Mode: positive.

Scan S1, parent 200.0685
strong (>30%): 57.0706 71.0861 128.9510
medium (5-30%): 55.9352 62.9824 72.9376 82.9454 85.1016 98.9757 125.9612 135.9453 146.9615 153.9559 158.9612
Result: Best ion formula, uncertain: C7H15KNO3+. This ion alone may not settle the call. (p = 0.55). It comes off at 0.3 min.
Peaks:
  57.0706 C4H9+
  71.0861 C5H11+
  85.1016 C6H13+

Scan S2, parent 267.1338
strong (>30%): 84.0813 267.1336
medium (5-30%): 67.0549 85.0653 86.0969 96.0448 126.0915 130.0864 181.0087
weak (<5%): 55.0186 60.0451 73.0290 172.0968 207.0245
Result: Ion C13H19N2O4+, likely [M+H]+ of C13H18N2O4; structure open. Likely class: Carboxylic acids and derivatives. (p = 0.71). It comes off at 0.5 min.
Peaks:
  55.0186 C3H3O+
  60.0451 C2H6NO+
  67.0549 C5H7+
  73.0290 C3H5O2+
  84.0813 C5H10N+
  85.0653 C5H9O+
  86.0969 C5H12N+
  96.0448 C5H6NO+
  126.0915 C7H12NO+
  130.0864 C6H12NO2+
  172.0968 C8H14NO3+
  267.1336 precursor
Ranked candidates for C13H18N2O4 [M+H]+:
  CC(=O)NC(CCCCn1ccc(=O)cc1)C(=O)O (in silico) 0.12
  CC(=O)NC(CCCC[n+]1cccc(O)c1)C(=O)[O-] (in silico) 0.03
  none of these 0.85

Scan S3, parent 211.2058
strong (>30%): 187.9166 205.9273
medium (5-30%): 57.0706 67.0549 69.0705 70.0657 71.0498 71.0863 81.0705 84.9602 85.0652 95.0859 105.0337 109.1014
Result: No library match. No formula scored well. Low-mass fragments fit 109.1014 C8H13+, 95.0859 C7H11+, 85.0652 C5H9O+, 81.0705 C6H9+, 71.0863 C5H11+, 71.0498 C4H7O+, 69.0705 C5H9+, 67.0549 C5H7+, 57.0706 C4H9+. It comes off at 0.7 min.

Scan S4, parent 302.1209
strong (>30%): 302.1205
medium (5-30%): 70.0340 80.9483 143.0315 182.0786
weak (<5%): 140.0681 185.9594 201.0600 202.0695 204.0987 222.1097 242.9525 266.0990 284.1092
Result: Likely CC(C)C(NC(C=O)C(O)C(O)C(O)CO)C(=O)O (C11H21NO7, [M+Na]+). A better scan would help confirm this. (p = 0.74). It comes off at 0.4 min.
Peaks:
  140.0681 C5H11NNaO2+
  143.0315 C4H8NaO4+
  182.0786 C7H13NNaO3+
  202.0695 C6H13NNaO5+
  222.1097 C10H17NNaO3+
  302.1205 precursor
Ranked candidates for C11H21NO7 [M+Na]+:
  CC(C)C(NC(C=O)C(O)C(O)C(O)CO)C(=O)O 0.74
  none of these 0.26

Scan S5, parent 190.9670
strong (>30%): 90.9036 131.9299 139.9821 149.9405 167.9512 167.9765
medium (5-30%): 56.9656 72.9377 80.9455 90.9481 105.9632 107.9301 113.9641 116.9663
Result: Reads as inorganic or metal-containing ion. (p = 0.80). It comes off at 0.5 min.

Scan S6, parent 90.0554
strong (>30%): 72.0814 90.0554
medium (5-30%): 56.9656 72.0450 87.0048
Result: Ion C3H8NO2+, likely [M+H]+ of C3H7NO2; structure open. It comes off at 0.3 min.

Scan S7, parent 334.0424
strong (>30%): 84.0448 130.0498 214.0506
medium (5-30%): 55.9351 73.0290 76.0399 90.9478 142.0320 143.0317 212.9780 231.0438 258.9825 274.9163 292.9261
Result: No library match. No formula scored well. Low-mass fragments fit 130.0498 C5H8NO3+, 84.0448 C4H6NO+, 76.0399 C2H6NO2+, 73.0290 C3H5O2+. It comes off at 0.5 min.

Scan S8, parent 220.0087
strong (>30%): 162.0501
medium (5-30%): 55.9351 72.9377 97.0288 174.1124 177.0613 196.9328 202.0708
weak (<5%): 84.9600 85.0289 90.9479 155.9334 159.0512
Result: Probably not a sample metabolite as such: iron adduct ion, FeC6H14NO2S+. A better scan would help confirm this. (p = 0.85). It comes off at 0.4 min.

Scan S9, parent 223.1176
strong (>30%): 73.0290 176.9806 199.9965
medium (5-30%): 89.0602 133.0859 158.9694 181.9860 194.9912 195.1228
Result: Ion formula C9H19O6+; adduct and structure open. Much of the strong signal is not assigned to this ion. It comes off at 1.1 min.

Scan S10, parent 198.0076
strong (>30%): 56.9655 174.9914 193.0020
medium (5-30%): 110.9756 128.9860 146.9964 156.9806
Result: Probably not a sample metabolite as such: calcium adduct ion, CaC6H8NO4+. (p = 0.94). It comes off at 0.5 min.

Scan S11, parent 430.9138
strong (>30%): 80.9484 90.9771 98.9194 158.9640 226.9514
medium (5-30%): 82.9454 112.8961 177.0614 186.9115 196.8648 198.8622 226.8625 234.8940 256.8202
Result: Reads as inorganic or metal-containing ion. (p = 0.80). It comes off at 0.3 min.

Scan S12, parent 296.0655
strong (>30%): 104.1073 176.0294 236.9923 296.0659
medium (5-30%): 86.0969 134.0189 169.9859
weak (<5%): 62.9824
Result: Likely Glycero-3-phosphocholine, C[N+](C)(C)CCOP(=O)([O-])OCC(O)CO (C8H20NO6P, [M+K]+). (p = 0.78). It comes off at 0.3 min.
Peaks:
  86.0969 C5H12N+
  104.1073 C5H14NO+ choline
  236.9923 C5H11KO6P+ from *CCOP(=O)([O-])OCC(O)CO
  296.0659 precursor
Ranked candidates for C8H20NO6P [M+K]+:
  Glycero-3-phosphocholine, C[N+](C)(C)CCOP(=O)([O-])OCC(O)CO 0.78
  none of these 0.22

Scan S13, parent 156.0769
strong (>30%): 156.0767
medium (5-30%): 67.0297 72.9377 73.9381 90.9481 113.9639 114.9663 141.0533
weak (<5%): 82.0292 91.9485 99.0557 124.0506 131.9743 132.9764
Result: Ion C6H10N3O2+, likely [M+H]+ of C6H9N3O2; structure open. It comes off at 0.9 min.

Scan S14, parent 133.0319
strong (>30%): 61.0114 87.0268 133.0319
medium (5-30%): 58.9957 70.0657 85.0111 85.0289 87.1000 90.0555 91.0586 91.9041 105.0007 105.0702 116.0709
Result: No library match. No formula scored well. Precursor loses CH2O2 to 87.0268, CH4S to 85.0289. Low-mass fragments fit 85.0289 C4H5O2+. It comes off at 0.4 min.

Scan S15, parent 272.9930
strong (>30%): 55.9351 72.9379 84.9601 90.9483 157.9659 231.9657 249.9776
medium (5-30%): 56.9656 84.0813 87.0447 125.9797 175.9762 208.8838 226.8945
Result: Reads as inorganic or metal-containing ion. (p = 0.80). It comes off at 0.6 min.

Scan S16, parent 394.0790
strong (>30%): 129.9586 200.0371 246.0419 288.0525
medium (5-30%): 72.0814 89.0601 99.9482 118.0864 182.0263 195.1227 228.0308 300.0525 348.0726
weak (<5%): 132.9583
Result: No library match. Candidate ion formulas, none certain: C12H23NNaO8P2+ (score 0.16, explains 91%). Low-mass fragments fit 118.0864 C5H12NO2+, 89.0601 C4H9O2+, 72.0814 C4H10N+. It comes off at 0.6 min.

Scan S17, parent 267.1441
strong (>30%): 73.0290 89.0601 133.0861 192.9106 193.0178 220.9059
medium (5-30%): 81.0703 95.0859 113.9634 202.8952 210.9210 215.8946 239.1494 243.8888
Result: Ion C11H23O7+, likely [M+H]+ of C11H22O7; structure open. (p = 0.88). It comes off at 1.4 min.
Peaks:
  73.0290 C3H5O2+
  81.0703 C6H9+
  89.0601 C4H9O2+
  95.0859 C7H11+
  133.0861 C6H13O3+
  239.1494 C10H23O6+
Ranked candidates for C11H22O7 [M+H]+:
  O=COCCOCCOCCOCCOCCO (in silico) 0.21
  none of these 0.79

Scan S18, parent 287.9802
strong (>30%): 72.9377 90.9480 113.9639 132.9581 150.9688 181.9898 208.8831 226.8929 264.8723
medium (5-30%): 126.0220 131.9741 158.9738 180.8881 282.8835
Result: Reads as inorganic or metal-containing ion. (p = 0.80). It comes off at 0.6 min.

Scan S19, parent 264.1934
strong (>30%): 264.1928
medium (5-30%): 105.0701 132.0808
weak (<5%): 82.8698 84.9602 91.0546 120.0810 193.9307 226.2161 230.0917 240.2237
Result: Ion formula C14H27NNaO2+; adduct and structure open. This ion alone may not settle the call. It comes off at 1.1 min.

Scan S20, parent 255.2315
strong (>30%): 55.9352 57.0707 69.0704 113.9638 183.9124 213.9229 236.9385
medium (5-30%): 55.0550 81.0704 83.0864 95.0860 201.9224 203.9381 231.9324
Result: Ion formula C16H31O2+; adduct and structure open. Much of the strong signal is not assigned to this ion. It comes off at 0.7 min.

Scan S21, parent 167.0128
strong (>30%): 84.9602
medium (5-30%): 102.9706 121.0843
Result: Reads as inorganic or metal-containing ion. (p = 0.80). It comes off at 0.9 min.

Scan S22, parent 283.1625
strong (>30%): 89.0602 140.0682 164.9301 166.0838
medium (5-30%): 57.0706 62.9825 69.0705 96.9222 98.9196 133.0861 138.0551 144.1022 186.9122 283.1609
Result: Ion C12H24N2NaO4+, likely [M+Na]+ of C12H24N2O4; structure open. This ion alone may not settle the call. (p = 0.71). It comes off at 0.3 min.
Peaks:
  57.0706 C4H9+
  69.0705 C5H9+
  89.0602 C4H9O2+
  133.0861 C6H13O3+
  138.0551 C7H8NO2+
  140.0682 C5H11NNaO2+
  144.1022 C7H14NO2+
  166.0838 C7H13NNaO2+
  283.1609 precursor

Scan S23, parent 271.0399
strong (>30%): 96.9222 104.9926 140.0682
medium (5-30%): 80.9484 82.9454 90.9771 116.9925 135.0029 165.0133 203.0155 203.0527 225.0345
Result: Reads as inorganic or metal-containing ion. A better scan would help confirm this. (p = 0.78). It comes off at 0.3 min.

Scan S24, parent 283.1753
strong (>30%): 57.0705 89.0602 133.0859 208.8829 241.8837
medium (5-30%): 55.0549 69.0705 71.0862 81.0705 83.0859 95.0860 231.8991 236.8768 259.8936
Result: Likely Hexaethylene glycol, OCCOCCOCCOCCOCCOCCO or a close isomer (C12H26O7, [M+H]+). Likely class: Organooxygen compounds. (p = 0.87). It comes off at 1.3 min.
Peaks:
  55.0549 C4H7+
  57.0705 C4H9+
  69.0705 C5H9+
  71.0862 C5H11+
  81.0705 C6H9+
  83.0859 C6H11+
  89.0602 C4H9O2+
  95.0860 C7H11+
  133.0859 C6H13O3+
Ranked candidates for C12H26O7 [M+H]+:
  Hexaethylene glycol, OCCOCCOCCOCCOCCOCCO 0.50
  none of these 0.50

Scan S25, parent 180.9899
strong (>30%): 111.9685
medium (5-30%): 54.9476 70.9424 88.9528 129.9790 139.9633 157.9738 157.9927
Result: Reads as inorganic or metal-containing ion. (p = 0.80). It comes off at 1.0 min.

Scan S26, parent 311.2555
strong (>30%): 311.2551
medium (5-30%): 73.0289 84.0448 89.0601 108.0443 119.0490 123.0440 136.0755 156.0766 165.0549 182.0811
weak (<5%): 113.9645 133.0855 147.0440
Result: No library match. No formula scored well. Low-mass fragments fit 89.0601 C4H9O2+, 84.0448 C4H6NO+, 73.0289 C3H5O2+. It comes off at 0.8 min.

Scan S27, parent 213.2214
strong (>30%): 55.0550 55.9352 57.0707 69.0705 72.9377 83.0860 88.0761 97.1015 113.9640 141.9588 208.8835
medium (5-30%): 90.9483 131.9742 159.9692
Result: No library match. No formula scored well. Low-mass fragments fit 97.1015 C7H13+, 83.0860 C6H11+, 69.0705 C5H9+, 57.0707 C4H9+, 55.0550 C4H7+. It comes off at 0.2 min.

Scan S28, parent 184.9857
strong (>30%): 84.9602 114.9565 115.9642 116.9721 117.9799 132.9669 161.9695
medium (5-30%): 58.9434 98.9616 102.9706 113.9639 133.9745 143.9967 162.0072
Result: Reads as inorganic or metal-containing ion. (p = 0.80). It comes off at 1.4 min.

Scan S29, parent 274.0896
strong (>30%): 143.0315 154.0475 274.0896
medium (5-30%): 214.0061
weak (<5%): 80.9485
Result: Likely CC(NC(C=O)C(O)C(O)C(O)CO)C(=O)O (C9H17NO7, [M+Na]+). (p = 0.81). It comes off at 0.4 min.
Peaks:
  143.0315 C4H8NaO4+
  154.0475 C5H9NNaO3+
  274.0896 precursor
Ranked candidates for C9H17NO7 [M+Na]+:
  CC(NC(C=O)C(O)C(O)C(O)CO)C(=O)O 0.81
  CC(NC1C(O)OC(CO)C(O)C1O)C(=O)O (in silico) 0.03
  none of these 0.16

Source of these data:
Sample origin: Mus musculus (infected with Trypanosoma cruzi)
Instrument: Q Exactive
Extract: methanol (100%)
Treatment: untreated
Material: blood plasma
Method: polar C18, positive mode, Q Exactive
Health: chronic Chagas disease
Latitude and longitude as deposited: 35.19 N, 97.44 W
Title: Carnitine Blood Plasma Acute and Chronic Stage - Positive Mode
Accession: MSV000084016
